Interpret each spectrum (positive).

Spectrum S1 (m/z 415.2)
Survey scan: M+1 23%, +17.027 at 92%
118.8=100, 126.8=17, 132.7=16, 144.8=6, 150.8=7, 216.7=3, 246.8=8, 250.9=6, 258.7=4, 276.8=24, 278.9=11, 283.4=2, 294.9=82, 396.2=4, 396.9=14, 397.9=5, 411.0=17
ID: Ion formula probably C24H31O6+. This spectrum alone may not be enough to confirm it. RT 41.1 min. CE 35.

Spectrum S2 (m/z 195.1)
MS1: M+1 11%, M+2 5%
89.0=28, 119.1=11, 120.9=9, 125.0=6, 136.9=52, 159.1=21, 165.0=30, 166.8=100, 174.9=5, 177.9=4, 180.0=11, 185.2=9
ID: Ion formula probably C8H11N4O2+. This spectrum alone may not be enough to confirm it. RT 41.8 min. CE 35.

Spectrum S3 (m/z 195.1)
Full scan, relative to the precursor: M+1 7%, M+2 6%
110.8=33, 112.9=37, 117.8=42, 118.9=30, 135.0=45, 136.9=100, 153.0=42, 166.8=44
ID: Ion formula probably C8H11N4O2+. This spectrum alone may not be enough to confirm it. RT 42.1 min. CE 35.

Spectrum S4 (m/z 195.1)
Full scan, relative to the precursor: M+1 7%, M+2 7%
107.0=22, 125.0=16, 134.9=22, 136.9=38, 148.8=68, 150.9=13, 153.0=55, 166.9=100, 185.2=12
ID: Ion formula probably C8H11N4O2+. This spectrum alone may not be enough to confirm it. RT 42.4 min. CE 35.

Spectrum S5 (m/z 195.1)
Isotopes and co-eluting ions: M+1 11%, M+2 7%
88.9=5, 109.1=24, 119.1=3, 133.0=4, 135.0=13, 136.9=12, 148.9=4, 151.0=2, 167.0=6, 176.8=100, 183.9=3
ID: Ion formula probably C8H11N4O2+. This spectrum alone may not be enough to confirm it. RT 42.6 min. CE 35.

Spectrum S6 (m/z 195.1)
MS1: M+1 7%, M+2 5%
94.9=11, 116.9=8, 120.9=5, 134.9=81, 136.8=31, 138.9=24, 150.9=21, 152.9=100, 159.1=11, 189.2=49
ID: Ion formula probably C8H11N4O2+. This spectrum alone may not be enough to confirm it. RT 42.9 min. CE 35.

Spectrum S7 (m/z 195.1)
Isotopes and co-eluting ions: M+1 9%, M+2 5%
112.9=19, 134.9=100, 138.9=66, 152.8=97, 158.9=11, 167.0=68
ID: Ion formula probably C8H11N4O2+. This spectrum alone may not be enough to confirm it. RT 44.1 min. CE 35.

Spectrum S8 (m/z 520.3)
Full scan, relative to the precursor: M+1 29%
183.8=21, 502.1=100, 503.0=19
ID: Ion formula probably C26H51NO7P+. This spectrum alone may not be enough to confirm it. RT 45.0 min. CE 35.

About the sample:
Species named by the depositors: Solanum lycopersicum
Acquired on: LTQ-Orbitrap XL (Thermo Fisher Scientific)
Sample metadata: dev stage: stage 1 fruit; organism: Solanum lycopersicum; cultivar: Micro-Tom; ecotype: Micro-Tom; tissue: fruit
Project: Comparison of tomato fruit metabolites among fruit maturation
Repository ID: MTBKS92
